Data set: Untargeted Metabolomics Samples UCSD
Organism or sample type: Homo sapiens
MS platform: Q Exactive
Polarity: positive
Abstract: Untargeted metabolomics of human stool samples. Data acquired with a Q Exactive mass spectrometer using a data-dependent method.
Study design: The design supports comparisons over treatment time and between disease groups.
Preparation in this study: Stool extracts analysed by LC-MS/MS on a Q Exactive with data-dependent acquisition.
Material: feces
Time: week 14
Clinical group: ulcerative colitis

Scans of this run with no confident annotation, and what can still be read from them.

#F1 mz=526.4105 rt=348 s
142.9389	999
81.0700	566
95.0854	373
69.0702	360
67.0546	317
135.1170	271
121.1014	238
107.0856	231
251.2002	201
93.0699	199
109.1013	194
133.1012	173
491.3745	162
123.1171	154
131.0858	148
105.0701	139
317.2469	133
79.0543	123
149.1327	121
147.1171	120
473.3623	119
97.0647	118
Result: Best ion formula, uncertain: C30H56NO6+.
Peak formulas, by exact mass: 67.0546 C5H7+; 69.0702 C5H9+; 79.0543 C6H7+; 81.0700 C6H9+; 93.0699 C7H9+; 95.0854 C7H11+; 97.0647 C6H9O+; 105.0701 C8H9+; 107.0856 C8H11+; 109.1013 C8H13+; 121.1014 C9H13+; 123.1171 C9H15+; 131.0858 C10H11+; 133.1012 C10H13+; 135.1170 C10H15+; 147.1171 C11H15+; 149.1327 C11H17+; 251.2002 C16H27O2+; 473.3623 C30H49O4+ (loss of 2 H2O + NH3); 491.3745 C30H51O5+ (loss of H2O + NH3)

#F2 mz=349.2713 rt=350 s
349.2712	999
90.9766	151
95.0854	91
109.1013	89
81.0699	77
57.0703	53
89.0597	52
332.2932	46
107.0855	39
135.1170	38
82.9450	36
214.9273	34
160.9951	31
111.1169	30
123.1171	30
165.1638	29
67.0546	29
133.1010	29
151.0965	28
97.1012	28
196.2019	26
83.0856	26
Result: Best ion formula, uncertain: C20H38NaO3+. Another ion of the same compound would help confirm this.
Peak formulas, by exact mass: 57.0703 C4H9+; 67.0546 C5H7+; 81.0699 C6H9+; 83.0856 C6H11+; 95.0854 C7H11+; 97.1012 C7H13+; 107.0855 C8H11+; 109.1013 C8H13+; 111.1169 C8H15+; 123.1171 C9H15+; 133.1010 C10H13+; 135.1170 C10H15+; 165.1638 C12H21+ (loss of C8H17NaO3); 349.2712 C20H38NaO3+ precursor

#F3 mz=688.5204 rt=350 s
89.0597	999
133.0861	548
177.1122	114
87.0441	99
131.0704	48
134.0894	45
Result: Likely formula C34H70O12 ([M+NH4]+, ion C34H74NO12+).
Ranked candidates for C34H70O12 [M+NH4]+: CCCCCCCCCCCCOCCOCCOCCOCCOCCOCCOCCOCCOCCOCCOCCO: 0.36; CCCCCCCCCCC(C)OCCOCCOCCOCCOCCOCCOCCOCCOCCOCCOCCO (in silico): 0.04; something else: 0.60
Peak formulas, by exact mass: 87.0441 C4H7O2+; 89.0597 C4H9O2+; 131.0704 C6H11O3+; 133.0861 C6H13O3+; 177.1122 C8H17O4+

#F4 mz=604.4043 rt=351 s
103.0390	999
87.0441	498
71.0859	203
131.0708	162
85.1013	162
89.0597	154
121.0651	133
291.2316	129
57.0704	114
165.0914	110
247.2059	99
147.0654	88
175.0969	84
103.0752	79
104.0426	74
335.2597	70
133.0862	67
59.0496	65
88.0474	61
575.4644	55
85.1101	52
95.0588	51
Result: [M+NH4]+ of C31H54O10; a weak lead is CCCCCCCCCc1ccc(OCCOCCOCCOCCOCCOCCOCCOCC(=O)O)cc1 or something close to it.
Ranked candidates for C31H54O10 [M+NH4]+: CCCCCCCCCc1ccc(OCCOCCOCCOCCOCCOCCOCCOCC(=O)O)cc1: 0.39; CCC(C)CCC(CC)c1ccc(OCCOCCOCCOCCOCCOCCOCCOCC(=O)O)cc1: 0.05; CCCCCCC(C)(C)c1ccc(OCCOCCOCCOCCOCCOCCOCCOCC(=O)O)cc1 (in silico): 0.03; something else: 0.53
Peak formulas, by exact mass: 57.0704 C4H9+; 59.0496 C3H7O+; 71.0859 C5H11+; 85.1013 C6H13+; 87.0441 C4H7O2+; 89.0597 C4H9O2+; 103.0390 C4H7O3+; 103.0752 C5H11O2+; 121.0651 C8H9O+; 131.0708 C6H11O3+; 133.0862 C6H13O3+; 147.0654 C6H11O4+; 165.0914 C10H13O2+; 175.0969 C8H15O4+; 247.2059 C17H27O+; 291.2316 C19H31O2+

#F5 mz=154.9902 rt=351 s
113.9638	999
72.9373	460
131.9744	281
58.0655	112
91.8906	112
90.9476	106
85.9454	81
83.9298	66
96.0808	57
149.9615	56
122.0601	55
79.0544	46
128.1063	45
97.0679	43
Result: Likely inorganic or metal-containing ion.

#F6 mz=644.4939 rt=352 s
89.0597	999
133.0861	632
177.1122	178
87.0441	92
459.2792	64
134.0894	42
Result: Likely formula C32H66O11 ([M+NH4]+, ion C32H70NO11+).
Ranked candidates for C32H66O11 [M+NH4]+: CCCCCCCCCCCCOCCOCCOCCOCCOCCOCCOCCOCCOCCOCCO: 0.37; CC(C)CC(C)CC(CC(C)C)OCCOCCOCCOCCOCCOCCOCCOCCOCCOCCO: 0.06; CCCCCCCCCCC(C)OCCOCCOCCOCCOCCOCCOCCOCCOCCOCCO (in silico): 0.04; something else: 0.53
Peak formulas, by exact mass: 87.0441 C4H7O2+; 89.0597 C4H9O2+; 133.0861 C6H13O3+; 177.1122 C8H17O4+; 459.2792 C20H43O11+ (loss of C12H27N)

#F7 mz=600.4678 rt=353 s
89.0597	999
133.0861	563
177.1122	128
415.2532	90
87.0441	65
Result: Likely Polidocanol, CCCCCCCCCCCCOCCOCCOCCOCCOCCOCCOCCOCCOCCO or a close isomer (C30H62O10, [M+NH4]+). Class: Organooxygen compounds.
Ranked candidates for C30H62O10 [M+NH4]+: Polidocanol, CCCCCCCCCCCCOCCOCCOCCOCCOCCOCCOCCOCCOCCO: 0.86; something else: 0.14
Peak formulas, by exact mass: 87.0441 C4H7O2+; 89.0597 C4H9O2+; 133.0861 C6H13O3+; 177.1122 C8H17O4+; 415.2532 C18H39O10+ (loss of C12H27N)

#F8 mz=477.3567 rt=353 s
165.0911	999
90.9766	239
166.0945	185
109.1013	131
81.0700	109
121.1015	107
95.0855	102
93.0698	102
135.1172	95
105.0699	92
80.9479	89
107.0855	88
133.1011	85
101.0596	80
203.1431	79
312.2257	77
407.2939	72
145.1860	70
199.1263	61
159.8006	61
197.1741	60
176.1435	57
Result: Likely formula C29H48O5 ([M+H]+, ion C29H49O5+). A better scan would help confirm this.
Ranked candidates for C29H48O5 [M+H]+: CC1=C(C)C(=O)C(CCC(C)(O)CCCC(C)CCCC(C)CCCC(C)C(=O)O)=C(C)C1=O: 0.16; something else: 0.84
Peak formulas, by exact mass: 81.0700 C6H9+; 93.0698 C7H9+; 95.0855 C7H11+; 101.0596 C5H9O2+; 105.0699 C8H9+; 107.0855 C8H11+; 109.1013 C8H13+; 121.1015 C9H13+; 133.1011 C10H13+; 135.1172 C10H15+; 165.0911 C10H13O2+; 203.1431 C14H19O+; 407.2939 C28H39O2+ (loss of CH10O3)
